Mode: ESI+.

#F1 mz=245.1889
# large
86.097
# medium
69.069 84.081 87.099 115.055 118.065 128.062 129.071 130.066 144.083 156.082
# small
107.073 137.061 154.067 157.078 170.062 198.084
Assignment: Likely formula C12H24N2O3 ([M+H]+, ion C12H25N2O3+). A better scan would help confirm this. Retention 2.8 min.
Peaks: m/z 69.069 C5H9+ (loss of C7H16N2O3) | m/z 84.081 C5H10N+ (loss of C7H15NO3) | m/z 86.097 C5H12N+ (loss of C7H13NO3) | m/z 115.055 C9H7+ (loss of C3H18N2O3) | m/z 118.065 C8H8N+ (loss of C4H17NO3) | m/z 129.071 C10H9+ (loss of C2H16N2O3) | m/z 130.066 C9H8N+ (loss of C3H17NO3)

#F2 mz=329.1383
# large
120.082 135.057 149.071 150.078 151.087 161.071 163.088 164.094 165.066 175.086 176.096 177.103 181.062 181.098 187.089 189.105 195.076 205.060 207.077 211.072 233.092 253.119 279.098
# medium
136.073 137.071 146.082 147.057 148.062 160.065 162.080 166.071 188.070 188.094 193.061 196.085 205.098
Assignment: Ion formula probably C14H21N2O7+. A better scan would help confirm this. Retention 3.0 min.
Peaks: m/z 120.082 C8H10N+ | m/z 135.057 C7H7N2O+ (loss of C7H14O6) | m/z 137.071 C7H9N2O+ (loss of C7H12O6) | m/z 146.082 C6H12NO3+ (loss of C8H9NO4) | m/z 147.057 C8H7N2O+ (loss of C6H14O6) | m/z 148.062 C5H10NO4+ (loss of C9H11NO3) | m/z 149.071 C8H9N2O+ (loss of C6H12O6) | m/z 151.087 C8H11N2O+ (loss of C6H10O6) | m/z 161.071 C9H9N2O+ (loss of C5H12O6) | m/z 163.088 C9H11N2O+ (loss of C5H10O6) | m/z 165.066 C8H9N2O2+ (loss of C6H12O5) | m/z 175.086 C10H11N2O+ (loss of C4H10O6) | m/z 177.103 C10H13N2O+ (loss of C4H8O6) | m/z 181.062 C8H9N2O3+ (loss of C6H12O4) | m/z 181.098 C9H13N2O2+ (loss of C5H8O5) | m/z 188.070 C11H10NO2+ (loss of C3H11NO5) | m/z 193.061 C9H9N2O3+ (loss of C5H12O4) | m/z 195.076 C9H11N2O3+ (loss of C5H10O4) | m/z 205.098 C11H13N2O2+ (loss of C3H8O5) | m/z 207.077 C10H11N2O3+ (loss of C4H10O4) | m/z 211.072 C9H11N2O4+ (loss of C5H10O3) | m/z 233.092 C12H13N2O3+ (loss of C2H8O4) | m/z 253.119 C12H17N2O4+ (loss of C2H4O3) | m/z 279.098 C13H15N2O5+ (loss of CH6O2)
Ranked candidates for C14H20N2O7 [M+H]+: COC1=C(NC(C(=O)O)C(C)O)CC(CO)=CC1=NCC(=O)O (0.28) | none of these (0.72)

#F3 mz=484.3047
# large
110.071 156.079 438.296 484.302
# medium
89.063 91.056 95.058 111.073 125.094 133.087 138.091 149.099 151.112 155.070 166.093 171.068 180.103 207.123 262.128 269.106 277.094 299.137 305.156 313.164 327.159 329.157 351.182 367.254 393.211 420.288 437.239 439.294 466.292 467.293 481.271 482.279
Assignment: Ion formula probably C24H42N3O7+. A better scan would help confirm this. Retention 4.1 min.
Peaks: m/z 91.056 C7H7+ | m/z 95.058 C5H7N2+ | m/z 110.071 C5H8N3+ | m/z 138.091 C8H12NO+ | m/z 151.112 C10H15O+ | m/z 155.070 C8H11O3+ | m/z 156.079 C11H10N+ | m/z 180.103 C10H14NO2+ | m/z 207.123 C9H19O5+ | m/z 262.128 C11H20NO6+ | m/z 305.156 C14H25O7+ (loss of C10H17N3) | m/z 313.164 C16H25O6+ (loss of C8H17N3O) | m/z 329.157 C16H25O7+ (loss of C8H17N3) | m/z 351.182 C19H27O6+ (loss of C5H15N3O) | m/z 420.288 C23H38N3O4+ (loss of CH2O2 + H2O) | m/z 438.296 C23H40N3O5+ (loss of CH2O2) | m/z 466.292 C24H40N3O6+ (loss of H2O) | m/z 484.302 precursor

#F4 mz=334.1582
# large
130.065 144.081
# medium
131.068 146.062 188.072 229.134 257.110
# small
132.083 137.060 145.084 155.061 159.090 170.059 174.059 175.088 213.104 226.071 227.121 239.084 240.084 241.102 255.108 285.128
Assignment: Tentatively O=C(O)C(Cc1c[nH]c2ccccc12)NCc1c[nH]c2ccccc12 (C20H19N3O2, [M+H]+). Class: Indoles and derivatives. Retention 4.2 min.
Peaks: m/z 130.065 C9H8N+ | m/z 144.081 C10H10N+ (loss of C10H10N2O2) | m/z 188.072 C11H10NO2+ (loss of C9H10N2) | m/z 229.134 C14H17N2O+ (loss of C6H3NO) | m/z 257.110 C18H13N2+ (loss of C2H7NO2)
Ranked candidates for C20H19N3O2 [M+H]+: O=C(O)C(Cc1c[nH]c2ccccc12)NCc1c[nH]c2ccccc12 (0.64) | none of these (0.36)

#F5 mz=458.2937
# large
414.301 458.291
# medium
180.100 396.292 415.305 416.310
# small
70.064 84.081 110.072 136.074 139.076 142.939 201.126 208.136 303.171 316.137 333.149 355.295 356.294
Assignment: Ion formula probably C27H40NO5+. Retention 4.2 min.
Peaks: m/z 356.294 C24H38NO+ (loss of C3H2O4) | m/z 396.292 C26H38NO2+ (loss of CH2O3) | m/z 414.301 C26H40NO3+ (loss of CO2) | m/z 458.291 precursor

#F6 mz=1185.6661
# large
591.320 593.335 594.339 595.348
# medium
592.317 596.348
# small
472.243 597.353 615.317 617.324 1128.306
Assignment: Composition C66H89N8O12+; not identified further. This ion alone may not settle the call. Much of the strong signal is not assigned to this ion. Retention 4.4 min.

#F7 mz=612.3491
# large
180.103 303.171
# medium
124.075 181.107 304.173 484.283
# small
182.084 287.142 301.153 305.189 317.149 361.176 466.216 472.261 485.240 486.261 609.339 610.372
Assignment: Likely formula C33H46N4O7 ([M+H]+, ion C33H47N4O7+). What was isolated is the M+1 isotope of that ion. Retention 4.7 min.

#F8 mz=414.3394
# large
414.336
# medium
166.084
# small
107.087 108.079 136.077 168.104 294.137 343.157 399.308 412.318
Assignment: Ion formula probably C27H44NO2+. This ion alone may not settle the call. Retention 4.7 min.
Peaks: m/z 107.087 C8H11+ | m/z 108.079 C7H10N+ | m/z 136.077 C8H10NO+ | m/z 166.084 C9H12NO2+ | m/z 414.336 precursor

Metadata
Species: Homo sapiens
Mass spectrometer: maXis
Sample: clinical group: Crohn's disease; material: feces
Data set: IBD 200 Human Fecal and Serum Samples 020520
